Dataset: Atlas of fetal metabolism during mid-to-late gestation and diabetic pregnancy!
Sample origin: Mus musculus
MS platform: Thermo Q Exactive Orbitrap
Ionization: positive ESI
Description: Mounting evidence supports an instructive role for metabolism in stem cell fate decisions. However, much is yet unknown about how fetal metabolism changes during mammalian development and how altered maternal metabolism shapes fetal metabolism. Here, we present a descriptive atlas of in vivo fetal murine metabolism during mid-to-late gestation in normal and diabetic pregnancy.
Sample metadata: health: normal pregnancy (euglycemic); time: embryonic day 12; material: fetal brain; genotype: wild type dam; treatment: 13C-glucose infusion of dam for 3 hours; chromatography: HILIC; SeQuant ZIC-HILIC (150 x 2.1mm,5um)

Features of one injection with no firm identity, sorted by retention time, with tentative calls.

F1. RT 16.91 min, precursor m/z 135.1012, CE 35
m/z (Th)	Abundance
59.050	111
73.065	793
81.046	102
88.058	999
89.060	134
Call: Ion C6H15O3+, likely [M+H]+ of C6H14O3; structure open.

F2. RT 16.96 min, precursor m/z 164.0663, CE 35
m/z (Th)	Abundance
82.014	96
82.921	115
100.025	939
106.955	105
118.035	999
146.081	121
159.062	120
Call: Likely magnesium adduct ion: MgC6H10N3O+.

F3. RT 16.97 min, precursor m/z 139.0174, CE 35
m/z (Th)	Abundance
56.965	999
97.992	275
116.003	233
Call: Reads as inorganic or metal-containing ion. This scan alone may not settle the call.

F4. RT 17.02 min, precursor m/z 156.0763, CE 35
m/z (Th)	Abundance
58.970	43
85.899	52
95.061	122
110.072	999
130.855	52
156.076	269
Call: Ion C6H10N3O2+, likely [M+H]+ of C6H9N3O2; structure open.
Candidates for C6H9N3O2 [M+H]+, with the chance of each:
  histidine, NC(Cc1c[nH]cn1)C(=O)O: 0.38
  Cc1ncc(N)n1CC(=O)O (in silico): 0.05
  3-Imidazolyl-alanine, NC(Cc1ncc[nH]1)C(=O)O: 0.03
  other: 0.54
Peaks:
  95.061: C5H7N2+ (loss of CH3NO2)
  110.072: C5H8N3+ (loss of CH2O2)
  156.076: C6H10N3O2+ precursor

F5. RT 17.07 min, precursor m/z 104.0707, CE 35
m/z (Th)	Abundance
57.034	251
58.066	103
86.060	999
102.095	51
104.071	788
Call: Tentatively 3-aminoisobutanoic acid, CC(CN)C(=O)O (C4H9NO2, [M+H]+).
Candidates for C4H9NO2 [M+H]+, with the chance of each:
  3-aminoisobutanoic acid, CC(CN)C(=O)O: 0.62
  other: 0.38
Peaks:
  57.034: C3H5O+ (loss of CH5NO)
  58.066: C3H8N+ (loss of CH2O2)
  86.060: C4H8NO+ (loss of H2O)
  104.071: C4H10NO2+ precursor

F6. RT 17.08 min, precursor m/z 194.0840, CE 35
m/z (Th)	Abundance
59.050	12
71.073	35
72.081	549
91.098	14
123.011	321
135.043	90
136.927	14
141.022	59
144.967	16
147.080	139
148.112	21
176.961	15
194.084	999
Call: Best ion formula, uncertain: C7H16NO3S+.
Peaks:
  72.081: C4H10N+
  123.011: C3H7O3S+ (loss of C4H9N)
  194.084: C7H16NO3S+ precursor

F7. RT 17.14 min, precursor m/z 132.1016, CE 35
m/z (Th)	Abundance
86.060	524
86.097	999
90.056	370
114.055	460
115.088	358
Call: Ion C6H14NO2+, likely [M+H]+ of C6H13NO2; structure open. The spectrum may be mixed.
Candidates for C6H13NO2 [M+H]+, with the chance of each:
  2-(propylamino)propanoic acid, CCCNC(C)C(=O)O: 0.11
  Isoleucine, CCC(C)C(N)C(=O)O: 0.04
  other: 0.85
Peaks:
  86.060: C4H8NO+ (loss of C2H6O)
  86.097: C5H12N+ (loss of CH2O2)
  90.056: C3H8NO2+ (loss of C3H6)

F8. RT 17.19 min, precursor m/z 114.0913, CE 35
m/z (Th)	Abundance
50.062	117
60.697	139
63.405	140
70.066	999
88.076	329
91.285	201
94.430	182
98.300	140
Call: Ion formula C6H12NO+; adduct and structure open.
Candidates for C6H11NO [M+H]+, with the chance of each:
  2,4,5-trimethyl-2,5-dihydro-1,3-oxazole, CC1=NC(C)OC1C: 0.16
  other: 0.84
Peaks:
  70.066: C4H8N+ (loss of C2H4O)
  88.076: C4H10NO+ (loss of C2H2)

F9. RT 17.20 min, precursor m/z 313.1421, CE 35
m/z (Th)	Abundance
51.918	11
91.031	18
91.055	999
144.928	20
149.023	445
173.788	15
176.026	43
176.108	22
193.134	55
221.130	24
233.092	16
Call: [M+H]+ of C19H20O4; probably Benzyl butyl phthalate, CCCCOC(=O)c1ccccc1C(=O)OCc1ccccc1 or a near isomer.
Candidates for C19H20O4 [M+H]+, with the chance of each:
  Benzyl butyl phthalate, CCCCOC(=O)c1ccccc1C(=O)OCc1ccccc1: 0.86
  other: 0.14
Peaks:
  91.055: C7H7+
  149.023: C8H5O3+

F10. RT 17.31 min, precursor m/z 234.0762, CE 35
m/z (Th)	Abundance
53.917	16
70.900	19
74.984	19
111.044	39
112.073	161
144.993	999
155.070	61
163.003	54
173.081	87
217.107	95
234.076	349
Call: Tentatively C[N+](C)(CCO)CCCS(=O)(=O)[O-] (C7H17NO4S, [M+Na]+). Likely class: Organic sulfonic acids and derivatives.
Candidates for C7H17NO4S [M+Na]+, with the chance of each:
  C[N+](C)(CCO)CCCS(=O)(=O)[O-]: 0.59
  other: 0.41
Peaks:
  112.073: C4H11NNaO+
  144.993: C3H6NaO3S+ (loss of C4H11NO)
  163.003: C3H8NaO4S+ (loss of C4H9N)
  234.076: C7H17NNaO4S+ precursor

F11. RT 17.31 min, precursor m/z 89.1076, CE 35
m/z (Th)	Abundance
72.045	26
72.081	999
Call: Likely Putrescine, NCCCCN (C4H12N2, [M+H]+).
Candidates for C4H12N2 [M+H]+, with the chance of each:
  Putrescine, NCCCCN: 0.90
  other: 0.10
Peaks:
  72.081: C4H10N+ (loss of NH3)

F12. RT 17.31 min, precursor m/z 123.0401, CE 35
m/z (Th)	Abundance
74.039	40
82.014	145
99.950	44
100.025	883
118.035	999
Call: Likely magnesium adduct ion: MgC4H7N2O+.

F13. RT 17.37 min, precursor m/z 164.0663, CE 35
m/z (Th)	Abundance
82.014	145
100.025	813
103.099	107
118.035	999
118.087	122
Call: Likely magnesium adduct ion: MgC6H10N3O+.

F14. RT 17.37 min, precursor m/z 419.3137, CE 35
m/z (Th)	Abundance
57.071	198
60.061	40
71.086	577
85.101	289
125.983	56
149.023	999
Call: Formula candidates: C26H43O4+ (86% of fragment height). If C26H43O4+: peaks explained: 149.023 C8H5O3+, 85.101 C6H13+, 71.086 C5H11+, 57.071 C4H9+. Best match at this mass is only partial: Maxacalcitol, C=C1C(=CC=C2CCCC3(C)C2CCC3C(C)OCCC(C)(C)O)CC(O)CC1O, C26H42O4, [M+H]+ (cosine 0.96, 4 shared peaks).

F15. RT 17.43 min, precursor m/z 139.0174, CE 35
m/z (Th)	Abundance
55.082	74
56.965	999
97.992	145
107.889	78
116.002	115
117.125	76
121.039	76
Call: Likely calcium adduct ion: CaC4H7N2O+.

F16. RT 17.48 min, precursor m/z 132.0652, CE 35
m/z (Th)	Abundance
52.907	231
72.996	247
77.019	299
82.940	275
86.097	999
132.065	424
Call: Best ion formula, uncertain: C5H10NO3+. Some main peaks are unassigned, so the spectrum may be mixed. The spectrum may be mixed.

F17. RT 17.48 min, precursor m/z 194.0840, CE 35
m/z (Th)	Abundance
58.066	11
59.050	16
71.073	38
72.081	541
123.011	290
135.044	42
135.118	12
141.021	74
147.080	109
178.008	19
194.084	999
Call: Best ion formula, uncertain: C7H16NO3S+.
Peaks:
  72.081: C4H10N+
  123.011: C3H7O3S+ (loss of C4H9N)
  194.084: C7H16NO3S+ precursor

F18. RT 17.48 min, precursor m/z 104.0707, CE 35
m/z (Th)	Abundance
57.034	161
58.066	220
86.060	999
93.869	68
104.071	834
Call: Tentatively 3-aminoisobutanoic acid, CC(CN)C(=O)O (C4H9NO2, [M+H]+).
Candidates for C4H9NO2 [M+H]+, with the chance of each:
  3-aminoisobutanoic acid, CC(CN)C(=O)O: 0.62
  other: 0.38
Peaks:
  57.034: C3H5O+ (loss of CH5NO)
  58.066: C3H8N+ (loss of CH2O2)
  86.060: C4H8NO+ (loss of H2O)
  104.071: C4H10NO2+ precursor

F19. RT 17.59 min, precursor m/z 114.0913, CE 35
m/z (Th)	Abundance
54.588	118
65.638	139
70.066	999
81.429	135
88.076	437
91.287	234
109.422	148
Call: Ion C6H12NO+, likely [M+H]+ of C6H11NO; structure open.
Candidates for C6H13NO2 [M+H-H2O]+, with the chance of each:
  4-(2-Hydroxyethyl)morpholine, OCCN1CCOCC1: 0.16
  other: 0.84
Peaks:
  70.066: C4H8N+ (loss of C2H4O)
  88.076: C4H10NO+ (loss of C2H2)

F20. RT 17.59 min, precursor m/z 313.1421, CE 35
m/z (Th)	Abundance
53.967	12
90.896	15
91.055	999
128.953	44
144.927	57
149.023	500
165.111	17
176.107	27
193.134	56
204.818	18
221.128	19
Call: [M+H]+ of C19H20O4; probably Benzyl butyl phthalate, CCCCOC(=O)c1ccccc1C(=O)OCc1ccccc1 or a near isomer. Likely class: Benzene and substituted derivatives.
Candidates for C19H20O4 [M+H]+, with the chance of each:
  Benzyl butyl phthalate, CCCCOC(=O)c1ccccc1C(=O)OCc1ccccc1: 0.86
  other: 0.14
Peaks:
  91.055: C7H7+
  149.023: C8H5O3+

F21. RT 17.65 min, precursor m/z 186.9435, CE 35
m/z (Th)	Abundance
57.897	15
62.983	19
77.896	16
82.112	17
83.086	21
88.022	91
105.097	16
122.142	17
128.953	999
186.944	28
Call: Reads as inorganic or metal-containing ion.

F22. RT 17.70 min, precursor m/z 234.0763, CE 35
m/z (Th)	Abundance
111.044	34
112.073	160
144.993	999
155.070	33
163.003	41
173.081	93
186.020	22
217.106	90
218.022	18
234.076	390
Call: Tentatively C[N+](C)(CCO)CCCS(=O)(=O)[O-] (C7H17NO4S, [M+Na]+).
Candidates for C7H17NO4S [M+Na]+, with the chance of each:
  C[N+](C)(CCO)CCCS(=O)(=O)[O-]: 0.59
  other: 0.41
Peaks:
  112.073: C4H11NNaO+
  144.993: C3H6NaO3S+ (loss of C4H11NO)
  163.003: C3H8NaO4S+ (loss of C4H9N)
  234.076: C7H17NNaO4S+ precursor

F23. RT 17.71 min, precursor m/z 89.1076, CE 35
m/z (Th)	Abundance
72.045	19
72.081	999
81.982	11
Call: Likely Putrescine, NCCCCN (C4H12N2, [M+H]+). Likely class: Organonitrogen compounds. This scan alone may not settle the call.
Candidates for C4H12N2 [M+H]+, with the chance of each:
  Putrescine, NCCCCN: 0.85
  other: 0.15
Peaks:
  72.081: C4H10N+ (loss of NH3)

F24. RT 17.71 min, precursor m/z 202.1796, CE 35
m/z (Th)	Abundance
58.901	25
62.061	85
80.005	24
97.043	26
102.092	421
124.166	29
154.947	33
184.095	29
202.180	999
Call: Likely 4-Hydroxy-1-(2-hydroxyethyl)-2,2,6,6-tetramethylpiperidine, CC1(C)CC(O)CC(C)(C)N1CCO (C11H23NO2, [M+H]+). The spectrum may be mixed.
Candidates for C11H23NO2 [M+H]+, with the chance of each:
  4-Hydroxy-1-(2-hydroxyethyl)-2,2,6,6-tetramethylpiperidine, CC1(C)CC(O)CC(C)(C)N1CCO: 0.71
  other: 0.29
Peaks:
  62.061: C2H8NO+
  102.092: C5H12NO+
  202.180: C11H24NO2+ precursor

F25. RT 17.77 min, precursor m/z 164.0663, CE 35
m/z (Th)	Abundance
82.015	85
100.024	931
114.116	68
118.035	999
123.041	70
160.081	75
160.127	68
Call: Likely magnesium adduct ion: MgC6H10N3O+.

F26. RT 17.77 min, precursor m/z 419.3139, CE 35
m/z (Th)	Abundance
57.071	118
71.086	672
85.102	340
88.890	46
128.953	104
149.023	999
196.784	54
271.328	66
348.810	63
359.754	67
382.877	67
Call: Ion C26H43O4+, likely [M+H]+ of C26H42O4; structure open. Likely class: Benzene and substituted derivatives.
Candidates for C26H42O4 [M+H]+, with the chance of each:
  Diisononyl phthalate, CC(C)CCCCCCOC(=O)c1ccccc1C(=O)OCCCCCCC(C)C: 0.30
  Bis(3,5,5-trimethylhexyl) phthalate, CC(CCOC(=O)c1ccccc1C(=O)OCCC(C)CC(C)(C)C)CC(C)(C)C: 0.05
  bis(2,4-dimethylheptyl) benzene-1,2-dicarboxylate, CCCC(C)CC(C)COC(=O)c1ccccc1C(=O)OCC(C)CC(C)CCC: 0.03
  other: 0.62
Peaks:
  57.071: C4H9+
  71.086: C5H11+
  85.102: C6H13+
  149.023: C8H5O3+

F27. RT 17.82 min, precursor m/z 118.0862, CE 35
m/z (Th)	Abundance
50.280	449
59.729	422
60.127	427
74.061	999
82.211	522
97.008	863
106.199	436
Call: Ion formula C5H12NO2+; adduct and structure open. This scan alone may not settle the call. Some main peaks are unassigned, so the spectrum may be mixed.

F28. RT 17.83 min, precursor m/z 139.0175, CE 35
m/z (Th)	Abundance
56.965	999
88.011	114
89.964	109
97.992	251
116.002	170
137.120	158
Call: Reads as inorganic or metal-containing ion. This scan alone may not settle the call.

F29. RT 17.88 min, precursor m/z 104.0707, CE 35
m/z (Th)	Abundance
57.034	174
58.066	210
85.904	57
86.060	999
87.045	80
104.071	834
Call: Tentatively 3-aminoisobutanoic acid, CC(CN)C(=O)O (C4H9NO2, [M+H]+).
Candidates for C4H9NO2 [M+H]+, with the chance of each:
  3-aminoisobutanoic acid, CC(CN)C(=O)O: 0.62
  other: 0.38
Peaks:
  57.034: C3H5O+ (loss of CH5NO)
  58.066: C3H8N+ (loss of CH2O2)
  86.060: C4H8NO+ (loss of H2O)
  87.045: C4H7O2+ (loss of NH3)
  104.071: C4H10NO2+ precursor
